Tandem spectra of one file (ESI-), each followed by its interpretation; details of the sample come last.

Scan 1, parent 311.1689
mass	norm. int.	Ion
59.0134	102	C2H3O2-
128.9592	101
183.0118	519	C8H7O3S-
183.0199	88
232.9240	73
241.0964	67
301.2033	60
311.1680	999	C17H27O3S- (precursor)
Annotation: C17H27O3S-; most likely C17H28O3S as [M-H]-. No structure assigned. Class: Benzene and substituted derivatives. A better scan would help confirm this. RT 27 s. CE 35.
Chance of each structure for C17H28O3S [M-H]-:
4-undecan-3-ylbenzenesulfonic acid, CCCCCCCCC(CC)c1ccc(S(=O)(=O)O)cc1: 12%
4-undecan-6-ylbenzenesulfonic acid, CCCCCC(CCCCC)c1ccc(S(=O)(=O)O)cc1: 10%
C11-LAS, CCCCCCC(CCCC)c1ccc(S(=O)(=O)O)cc1: 6%
4-undecan-2-ylbenzenesulfonic acid, CCCCCCCCCC(C)c1ccc(S(=O)(=O)O)cc1: 6%
something else: 66%

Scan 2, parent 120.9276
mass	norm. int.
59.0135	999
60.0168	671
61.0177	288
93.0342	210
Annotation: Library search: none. No confident formula. The spectrum may be mixed. RT 28 s. CE 35.

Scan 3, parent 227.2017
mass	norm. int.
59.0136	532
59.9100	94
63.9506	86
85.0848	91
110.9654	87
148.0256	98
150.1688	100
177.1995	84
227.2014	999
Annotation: Composition C14H27O2-; not identified further. RT 29 s. CE 35.

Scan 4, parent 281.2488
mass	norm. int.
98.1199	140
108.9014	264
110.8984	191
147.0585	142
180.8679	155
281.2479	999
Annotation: Best ion formula, uncertain: C18H33O2-. A better scan would help confirm this. RT 29 s. CE 35.

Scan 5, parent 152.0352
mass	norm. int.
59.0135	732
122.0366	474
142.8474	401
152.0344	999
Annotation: C7H6NO3-; most likely C7H7NO3 as [M-H]-. No structure assigned. RT 29 s. CE 35.

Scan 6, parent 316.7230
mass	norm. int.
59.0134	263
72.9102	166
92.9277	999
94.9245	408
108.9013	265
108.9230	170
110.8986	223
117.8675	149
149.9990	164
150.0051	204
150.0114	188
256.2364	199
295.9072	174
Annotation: Likely inorganic or metal-containing ion. RT 30 s. CE 35.

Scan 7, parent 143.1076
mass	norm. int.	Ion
59.0135	999	C2H3O2-
143.1073	352	C8H15O2- (precursor)
Annotation: C8H15O2-; most likely C8H16O2 as [M-H]-. No structure assigned. RT 30 s. CE 35.
Chance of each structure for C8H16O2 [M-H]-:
Hexyl acetate, CCCCCCOC(C)=O: 25%
something else: 75%

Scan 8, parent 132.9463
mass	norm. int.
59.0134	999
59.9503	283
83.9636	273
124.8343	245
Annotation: Likely inorganic or metal-containing ion. RT 30 s. CE 35.

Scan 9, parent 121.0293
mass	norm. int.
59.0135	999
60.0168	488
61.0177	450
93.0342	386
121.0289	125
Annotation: C7H5O2-; most likely C7H6O2 as [M-H]-. No structure assigned. RT 30 s. CE 35.

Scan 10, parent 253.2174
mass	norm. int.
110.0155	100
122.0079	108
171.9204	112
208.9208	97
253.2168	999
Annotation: Best ion formula, uncertain: C16H29O2-. A better scan would help confirm this. RT 31 s. CE 35.

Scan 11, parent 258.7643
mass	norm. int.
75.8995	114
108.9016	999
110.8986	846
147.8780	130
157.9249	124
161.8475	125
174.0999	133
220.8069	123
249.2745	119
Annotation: Likely inorganic or metal-containing ion. RT 31 s. CE 35.

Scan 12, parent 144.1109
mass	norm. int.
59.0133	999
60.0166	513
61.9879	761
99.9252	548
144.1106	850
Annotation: Composition C8H15O2-; not identified further. What was isolated is the M+1 isotope of that ion. RT 31 s. CE 35.

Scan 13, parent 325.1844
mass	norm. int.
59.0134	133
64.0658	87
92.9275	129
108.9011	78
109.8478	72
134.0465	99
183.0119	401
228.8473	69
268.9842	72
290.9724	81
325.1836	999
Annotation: Best ion formula, uncertain: C18H29O3S-. A better scan would help confirm this. RT 31 s. CE 35.

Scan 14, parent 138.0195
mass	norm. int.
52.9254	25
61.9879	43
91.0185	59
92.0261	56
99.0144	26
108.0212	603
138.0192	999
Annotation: C6H4NO3-; most likely C6H5NO3 as [M-H]-. No structure assigned. RT 32 s. CE 35.

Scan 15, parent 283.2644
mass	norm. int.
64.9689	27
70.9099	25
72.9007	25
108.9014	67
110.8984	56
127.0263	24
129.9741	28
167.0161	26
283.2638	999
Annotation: Best ion formula, uncertain: C18H35O2-. RT 32 s. CE 35.

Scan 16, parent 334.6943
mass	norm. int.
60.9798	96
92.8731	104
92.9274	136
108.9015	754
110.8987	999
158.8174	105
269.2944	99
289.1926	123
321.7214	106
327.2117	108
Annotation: Likely inorganic or metal-containing ion. RT 32 s. CE 35.

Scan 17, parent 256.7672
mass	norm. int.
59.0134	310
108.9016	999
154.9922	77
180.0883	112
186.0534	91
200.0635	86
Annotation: Likely inorganic or metal-containing ion. A better scan would help confirm this. RT 32 s. CE 35.

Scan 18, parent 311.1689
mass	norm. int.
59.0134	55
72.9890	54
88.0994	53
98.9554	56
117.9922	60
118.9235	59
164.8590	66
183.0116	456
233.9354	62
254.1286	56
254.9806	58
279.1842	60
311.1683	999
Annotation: Best ion formula, uncertain: C17H27O3S-. A better scan would help confirm this. RT 33 s. CE 35.

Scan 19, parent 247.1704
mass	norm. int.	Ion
105.9605	137
169.8193	134
175.0760	385	C11H11O2-
247.1700	999	C16H23O2- (precursor)
Annotation: Best ion formula, uncertain: C16H23O2-. RT 33 s. CE 35.

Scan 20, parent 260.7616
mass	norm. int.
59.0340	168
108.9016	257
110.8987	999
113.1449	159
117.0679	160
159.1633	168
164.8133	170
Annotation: Likely inorganic or metal-containing ion. A better scan would help confirm this. RT 33 s. CE 35.

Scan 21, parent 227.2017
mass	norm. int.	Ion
59.0134	328	C2H3O2-
94.9245	94
122.0237	88
139.1691	92
227.2014	999	C14H27O2- (precursor)
Annotation: C14H27O2-; most likely C14H28O2 as [M-H]-. No structure assigned. RT 34 s. CE 35.
Chance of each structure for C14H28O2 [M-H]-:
Dodecyl acetate, CCCCCCCCCCCCOC(C)=O: 15%
something else: 85%

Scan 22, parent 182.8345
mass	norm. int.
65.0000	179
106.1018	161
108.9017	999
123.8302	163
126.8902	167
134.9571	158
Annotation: Likely inorganic or metal-containing ion. RT 34 s. CE 35.

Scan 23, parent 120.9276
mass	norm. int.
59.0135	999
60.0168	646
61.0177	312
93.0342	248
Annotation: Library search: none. No confident formula. The spectrum may be mixed. RT 34 s. CE 35.

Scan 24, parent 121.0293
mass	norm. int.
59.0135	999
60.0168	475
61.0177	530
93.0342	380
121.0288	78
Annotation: C7H5O2-; most likely C7H6O2 as [M-H]-. No structure assigned. RT 35 s. CE 35.

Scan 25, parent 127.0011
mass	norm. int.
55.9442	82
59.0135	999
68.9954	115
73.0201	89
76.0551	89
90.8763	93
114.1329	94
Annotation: Best ion formula, uncertain: C3H2F3O2-. A better scan would help confirm this. Much of the strong signal is not assigned to this ion. RT 35 s. CE 35.

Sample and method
Source: Vibrio cholerae
Acquired on: Thermo Fusion Orbitrap
Sample: material: bacterial cells; method: hilic neg; strain: N16961 background; sample source: Bacterial origin; factor: mutanat
Dataset: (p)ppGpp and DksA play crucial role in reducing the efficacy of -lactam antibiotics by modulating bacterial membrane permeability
